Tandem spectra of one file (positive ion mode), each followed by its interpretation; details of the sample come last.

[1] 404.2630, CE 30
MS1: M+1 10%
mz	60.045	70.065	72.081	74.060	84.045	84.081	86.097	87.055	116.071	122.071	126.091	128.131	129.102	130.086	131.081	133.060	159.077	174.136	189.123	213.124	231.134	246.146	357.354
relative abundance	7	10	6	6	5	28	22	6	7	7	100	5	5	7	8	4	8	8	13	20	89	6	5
Fragments with one fitting formula: 159.077 C6H11N2O3+, 131.081 C5H11N2O2+, 130.086 C6H12NO2+, 126.091 C7H12NO+, 116.071 C5H10NO2+, 87.055 C3H7N2O+, 86.097 C5H12N+, 84.081 C5H10N+, 84.045 C4H6NO+, 74.060 C3H8NO+, 72.081 C4H10N+, 70.065 C4H8N+, 60.045 C2H6NO+. Possible markers: 86.097 (leucine or isoleucine immonium), 84.081 (lysine or pipecolate immonium). No formula scored well. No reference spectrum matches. Observed at 2.8 min.

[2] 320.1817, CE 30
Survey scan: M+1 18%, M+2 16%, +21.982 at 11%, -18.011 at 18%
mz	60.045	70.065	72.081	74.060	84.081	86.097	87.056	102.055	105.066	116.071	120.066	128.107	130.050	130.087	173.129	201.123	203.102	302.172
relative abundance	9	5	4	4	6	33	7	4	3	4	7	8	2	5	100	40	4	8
annotation	C2H6NO+	C4H8N+	-	C3H8NO+	C5H10N+	C5H12N+	C3H7N2O+	-	-	C5H10NO2+	C4H10NO3+	C7H14NO+	-	C6H12NO2+	C8H17N2O2+	C9H17N2O3+	-	C13H24N3O5+ (loss of H2O)
C13H26N3O6+; most likely C13H25N3O6 as [M+H]+. No structure assigned. Likely class: Polypeptides. (p = 0.98). Observed at 2.9 min.
Structure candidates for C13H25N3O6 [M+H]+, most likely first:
- Ser-Ile-Thr, CCC(C)C(NC(=O)C(N)CO)C(=O)NC(C(=O)O)C(C)O (0.30)
- Ser-Leu-Thr, CC(C)CC(NC(=O)C(N)CO)C(=O)NC(C(=O)O)C(C)O (0.07)
- not listed (0.63)

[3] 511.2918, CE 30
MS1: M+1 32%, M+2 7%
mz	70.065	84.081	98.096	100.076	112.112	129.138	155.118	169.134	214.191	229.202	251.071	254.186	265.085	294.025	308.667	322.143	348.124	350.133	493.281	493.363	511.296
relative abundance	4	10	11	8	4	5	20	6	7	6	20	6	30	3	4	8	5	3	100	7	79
Mass differences fit H2O to 493.281. Ranked ion formulas (unconfirmed): C28H39N4O5+, score 0.63. Top candidate: [M+H]+ of C28H38N4O5. Under C28H39N4O5+: main product ions: 493.281 C28H37N4O4+, 322.143 C20H20NO3+, 254.186 C13H24N3O2+, 251.071 C16H11O3+, 229.202 C11H25N4O+, 214.191 C11H24N3O+, 169.134 C9H17N2O+, 155.118 C8H15N2O+, 129.138 C7H17N2+, 112.112 C7H14N+, 100.076 C5H10NO+, 98.096 C6H12N+, 84.081 C5H10N+. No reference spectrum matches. Observed at 3.0 min.

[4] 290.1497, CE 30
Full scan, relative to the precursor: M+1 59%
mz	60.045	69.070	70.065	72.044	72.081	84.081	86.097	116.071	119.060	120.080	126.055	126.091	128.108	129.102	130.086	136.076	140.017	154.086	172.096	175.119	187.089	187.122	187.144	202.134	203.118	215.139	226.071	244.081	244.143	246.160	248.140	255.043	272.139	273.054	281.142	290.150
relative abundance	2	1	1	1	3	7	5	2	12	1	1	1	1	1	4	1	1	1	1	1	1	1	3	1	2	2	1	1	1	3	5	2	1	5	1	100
Mass differences fit H2O to 272.139, C2H2O to 248.140, CO2 to 246.160. Fragments with one fitting formula: 136.076 C8H10NO+, 130.086 C6H12NO2+, 129.102 C6H13N2O+, 128.108 C7H14NO+, 126.091 C7H12NO+, 126.055 C6H8NO2+, 120.080 C8H10N+, 119.060 C7H7N2+, 116.071 C5H10NO2+, 86.097 C5H12N+, 72.081 C4H10N+, 72.044 C3H6NO+, 70.065 C4H8N+, 69.070 C5H9+, 60.045 C2H6NO+. Possible markers: 86.097 (leucine or isoleucine immonium). No formula scored well. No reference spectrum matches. Observed at 3.0 min.

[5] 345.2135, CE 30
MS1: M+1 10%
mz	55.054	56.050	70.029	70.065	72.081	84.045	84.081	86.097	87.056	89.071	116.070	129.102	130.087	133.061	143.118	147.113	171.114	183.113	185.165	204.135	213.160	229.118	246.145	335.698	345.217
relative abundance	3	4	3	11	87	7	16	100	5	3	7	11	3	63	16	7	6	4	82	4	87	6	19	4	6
annotation	-	-	-	C4H8N+	C4H10N+	C4H6NO+	C5H10N+	C5H12N+	C3H7N2O+	-	C5H10NO2+	C6H13N2O+	-	C4H9N2O3+	C7H15N2O+	C6H15N2O2+	C8H15N2O2+	-	C10H21N2O+	-	C11H21N2O2+	C10H17N2O4+	C10H20N3O4+ (loss of C5H9NO)	-	C15H29N4O5+ precursor
C15H29N4O5+; most likely C15H28N4O5 as [M+H]+. No structure assigned. Likely class: Polypeptides. (p = 0.98). Observed at 3.0 min.
Structure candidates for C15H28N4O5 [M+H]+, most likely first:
- Val-Leu-Asn, CC(C)CC(NC(=O)C(N)C(C)C)C(=O)NC(CC(N)=O)C(=O)O (0.21)
- Val-Ile-Asn, CCC(C)C(NC(=O)C(N)C(C)C)C(=O)NC(CC(N)=O)C(=O)O (0.08)
- not listed (0.71)

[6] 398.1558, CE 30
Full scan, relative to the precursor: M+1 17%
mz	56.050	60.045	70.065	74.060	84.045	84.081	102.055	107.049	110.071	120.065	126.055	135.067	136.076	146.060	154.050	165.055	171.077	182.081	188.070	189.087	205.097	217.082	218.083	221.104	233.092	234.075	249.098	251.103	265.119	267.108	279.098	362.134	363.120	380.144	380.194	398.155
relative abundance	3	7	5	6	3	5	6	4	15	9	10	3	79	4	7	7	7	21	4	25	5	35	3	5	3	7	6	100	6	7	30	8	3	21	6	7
annotation	-	C2H6NO+	C4H8N+	C3H8NO+	-	C5H10N+	C4H8NO2+	C7H7O+	C5H8N3+	C4H10NO3+	C6H8NO2+	-	C8H10NO+	-	C7H8NO3+	C9H9O3+	C7H11N2O3+	C9H12NO3+	-	C7H13N2O4+	C11H13N2O2+	C8H13N2O5+	-	-	-	C12H12NO4+	C10H17O7+	C12H15N2O4+	C13H17N2O4+	C10H19O8+	C13H15N2O5+	C17H20N3O6+ (loss of 2 H2O)	-	-	-	C17H24N3O8+ precursor
Tentatively Asp-Tyr-Thr, CC(O)C(NC(=O)C(Cc1ccc(O)cc1)NC(=O)C(N)CC(=O)O)C(=O)O or a related isomer (C17H23N3O8, [M+H]+). Likely class: Polypeptides. (p = 0.52). Observed at 3.0 min.

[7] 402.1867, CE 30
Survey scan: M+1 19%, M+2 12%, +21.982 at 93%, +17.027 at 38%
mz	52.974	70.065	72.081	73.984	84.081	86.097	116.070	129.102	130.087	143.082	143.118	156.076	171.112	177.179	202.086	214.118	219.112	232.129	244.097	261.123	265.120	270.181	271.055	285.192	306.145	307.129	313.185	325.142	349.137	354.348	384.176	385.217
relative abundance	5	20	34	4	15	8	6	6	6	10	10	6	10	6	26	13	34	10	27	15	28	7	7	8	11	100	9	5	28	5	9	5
annotation	-	C4H8N+	C4H10N+	-	C5H10N+	C5H12N+	C5H10NO2+	C6H13N2O+	C6H12NO2+	C6H11N2O2+	C7H15N2O+	C6H10N3O2+	C8H15N2O2+	-	C12H12NO2+	C9H16N3O3+	-	C9H18N3O4+	C14H14NO3+	C14H17N2O3+	C13H17N2O4+	C13H24N3O3+	-	-	C15H20N3O4+ (loss of C2H8O4)	C15H19N2O5+ (loss of C2H9NO3)	-	-	-	-	C17H26N3O7+ (loss of H2O)	-
Best ion formula, uncertain: C17H28N3O8+. (p = 0.78). Observed at 3.1 min.

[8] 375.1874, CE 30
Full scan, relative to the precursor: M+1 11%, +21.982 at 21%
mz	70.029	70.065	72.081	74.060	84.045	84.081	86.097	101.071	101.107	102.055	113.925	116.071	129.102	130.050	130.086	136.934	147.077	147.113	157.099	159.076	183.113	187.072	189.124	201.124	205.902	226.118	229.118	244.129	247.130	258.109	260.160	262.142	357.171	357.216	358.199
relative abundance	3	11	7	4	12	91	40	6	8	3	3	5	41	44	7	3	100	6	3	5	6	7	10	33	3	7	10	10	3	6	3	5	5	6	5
annotation	-	C4H8N+	C4H10N+	-	C4H6NO+	C5H10N+	C5H12N+	C4H9N2O+	C5H13N2+	-	-	C5H10NO2+	C6H13N2O+	C5H8NO3+	C6H12NO2+	-	C5H11N2O3+	C6H15N2O2+	-	C6H11N2O3+	C9H15N2O2+	C7H11N2O4+	C8H17N2O3+	C9H17N2O3+	-	C10H16N3O3+	C10H17N2O4+	C10H18N3O4+	-	C10H16N3O5+	-	-	-	-	-
Tentatively Leu-Asp-Gln, CC(C)CC(N)C(=O)NC(CC(=O)O)C(=O)NC(CCC(N)=O)C(=O)O or a related isomer (C15H26N4O7, [M+H]+). (p = 0.50). Observed at 3.1 min.

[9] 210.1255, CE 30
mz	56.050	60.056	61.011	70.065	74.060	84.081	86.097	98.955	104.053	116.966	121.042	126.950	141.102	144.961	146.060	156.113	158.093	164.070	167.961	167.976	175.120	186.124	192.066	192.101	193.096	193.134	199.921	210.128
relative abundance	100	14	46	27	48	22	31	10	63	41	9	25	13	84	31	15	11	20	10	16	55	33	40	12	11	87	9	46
Fragments with one fitting formula: 156.113 C7H14N3O+, 141.102 C7H13N2O+, 86.097 C5H12N+, 84.081 C5H10N+, 74.060 C3H8NO+, 70.065 C4H8N+, 56.050 C3H6N+. Possible markers: 86.097 (leucine or isoleucine immonium), 84.081 (lysine or pipecolate immonium), 70.065 (proline immonium). No formula scored well. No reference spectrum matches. Observed at 3.2 min.

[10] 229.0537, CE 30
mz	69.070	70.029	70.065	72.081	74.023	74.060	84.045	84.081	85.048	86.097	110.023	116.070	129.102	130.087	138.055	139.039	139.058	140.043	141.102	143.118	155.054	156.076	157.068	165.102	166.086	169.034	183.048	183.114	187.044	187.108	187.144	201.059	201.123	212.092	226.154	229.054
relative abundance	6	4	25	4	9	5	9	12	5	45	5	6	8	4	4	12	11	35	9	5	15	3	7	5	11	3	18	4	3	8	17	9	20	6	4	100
Composition C9H10NO6+; not identified further. What was isolated is the M+1 isotope of that ion. The spectrum may be mixed. Observed at 3.3 min.

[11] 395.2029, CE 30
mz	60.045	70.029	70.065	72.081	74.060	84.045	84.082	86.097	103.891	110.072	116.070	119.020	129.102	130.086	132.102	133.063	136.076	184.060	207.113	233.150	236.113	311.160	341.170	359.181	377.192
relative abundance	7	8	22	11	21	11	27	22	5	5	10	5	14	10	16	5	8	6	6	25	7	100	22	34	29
annotation	C2H6NO+	C3H4NO+	C4H8N+	C4H10N+	C3H8NO+	C4H6NO+	C5H10N+	C5H12N+	-	-	C5H10NO2+	-	C6H13N2O+	C6H12NO2+	C6H14NO2+	-	C8H10NO+	C8H10NO4+	C11H15N2O2+	C10H21N2O4+	C9H18NO6+	C15H23N2O5+ (loss of CH8O4)	C16H25N2O6+ (loss of 3 H2O)	C16H27N2O7+ (loss of 2 H2O)	C16H29N2O8+ (loss of H2O)
Best ion formula, uncertain: C16H31N2O9+. (p = 0.59). Observed at 3.4 min.

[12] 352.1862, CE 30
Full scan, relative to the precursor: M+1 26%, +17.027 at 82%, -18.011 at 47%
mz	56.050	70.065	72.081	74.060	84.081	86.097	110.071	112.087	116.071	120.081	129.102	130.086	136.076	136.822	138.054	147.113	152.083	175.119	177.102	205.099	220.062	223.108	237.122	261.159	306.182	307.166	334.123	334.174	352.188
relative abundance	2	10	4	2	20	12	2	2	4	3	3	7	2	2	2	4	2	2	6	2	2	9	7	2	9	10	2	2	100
Mass differences fit CH3NO to 307.166, CH2O2 to 306.182. Ranked ion formulas (unconfirmed): C17H26N3O5+, score 0.56. Top candidate: [M+H]+ of C17H25N3O5. Under C17H26N3O5+: peaks explained: 307.166 C16H23N2O4+, 306.182 C16H24N3O3+, 223.108 C11H15N2O3+, 177.102 C10H13N2O+, 147.113 C6H15N2O2+, 136.076 C8H10NO+, 130.086 C6H12NO2+, 129.102 C6H13N2O+, 120.081 C8H10N+, 116.071 C5H10NO2+, 112.087 C5H10N3+, 110.071 C5H8N3+, 86.097 C5H12N+, 84.081 C5H10N+, 74.060 C3H8NO+, 72.081 C4H10N+, 70.065 C4H8N+, 56.050 C3H6N+. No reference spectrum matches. Observed at 3.5 min.

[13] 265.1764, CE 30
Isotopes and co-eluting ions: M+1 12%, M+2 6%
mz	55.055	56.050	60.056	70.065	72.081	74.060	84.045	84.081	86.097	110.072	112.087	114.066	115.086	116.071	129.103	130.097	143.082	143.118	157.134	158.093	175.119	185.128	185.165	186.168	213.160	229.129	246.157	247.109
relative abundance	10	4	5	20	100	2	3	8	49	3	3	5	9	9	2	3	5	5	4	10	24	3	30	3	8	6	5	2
Fragments with one fitting formula: 143.118 C7H15N2O+, 116.071 C5H10NO2+, 115.086 C5H11N2O+, 114.066 C4H8N3O+, 86.097 C5H12N+, 84.081 C5H10N+, 72.081 C4H10N+, 70.065 C4H8N+, 55.055 C4H7+. Possible markers: 86.097 (leucine or isoleucine immonium), 70.065 (proline immonium). Ranked ion formulas (unconfirmed): C11H25N2O5+, score 0.09. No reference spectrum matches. Observed at 3.7 min.

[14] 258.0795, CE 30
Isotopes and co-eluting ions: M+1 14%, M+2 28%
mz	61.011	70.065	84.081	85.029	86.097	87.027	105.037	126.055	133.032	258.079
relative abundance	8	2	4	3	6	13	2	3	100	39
Ranked ion formulas (unconfirmed): C11H16NO4S+, score 0.89. Under C11H16NO4S+: peaks explained: 133.032 C5H9O2S+, 87.027 C4H7S+, 86.097 C5H12N+, 84.081 C5H10N+, 61.011 C2H5S+. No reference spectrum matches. Observed at 3.8 min.

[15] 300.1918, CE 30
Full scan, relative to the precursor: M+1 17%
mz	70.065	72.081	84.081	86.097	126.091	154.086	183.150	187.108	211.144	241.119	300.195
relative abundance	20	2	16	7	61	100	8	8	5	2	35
annotation	C4H8N+	-	C5H10N+	C5H12N+	C7H12NO+	C8H12NO2+	C10H19N2O+	C8H15N2O3+	C11H19N2O2+ (loss of C3H7NO2)	-	C14H26N3O4+ precursor
C14H26N3O4+; most likely C14H25N3O4 as [M+H]+. No structure assigned. (p = 0.72). Observed at 3.9 min.

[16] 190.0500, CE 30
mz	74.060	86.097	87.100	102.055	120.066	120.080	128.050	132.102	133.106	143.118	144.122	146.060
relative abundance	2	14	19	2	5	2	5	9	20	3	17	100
annotation	-	-	-	-	-	-	C9H6N+ (loss of CH2O3)	-	-	-	-	C9H8NO+ (loss of CO2)
Best ion formula, uncertain: C10H8NO3+. (p = 0.77) The spectrum may be mixed. Observed at 3.9 min.
Structure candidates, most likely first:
- 2-hydroxyquinolin-1-ium-1-carboxylic acid, O=C(O)[n+]1c(O)ccc2ccccc21 as [M+H]+ (0.22)
- quinolin-2-yl hydrogen carbonate, O=C(O)Oc1ccc2ccccc2n1 as [M+H]+ (0.08)
- 1-oxoisoquinoline-2-carboxylic acid, O=C(O)n1ccc2ccccc2c1=O as [M+H]+ (0.03)
- not listed (0.67)

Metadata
MS platform: Thermo Q Exactive Orbitrap
Study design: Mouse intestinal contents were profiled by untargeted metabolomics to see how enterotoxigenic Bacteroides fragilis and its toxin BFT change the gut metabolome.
Run type: pooled QC
Run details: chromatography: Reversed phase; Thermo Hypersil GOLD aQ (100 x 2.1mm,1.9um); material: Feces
Study: An anaerobic pathogen operates oxidative metabolism to colonize the inflamed intestine
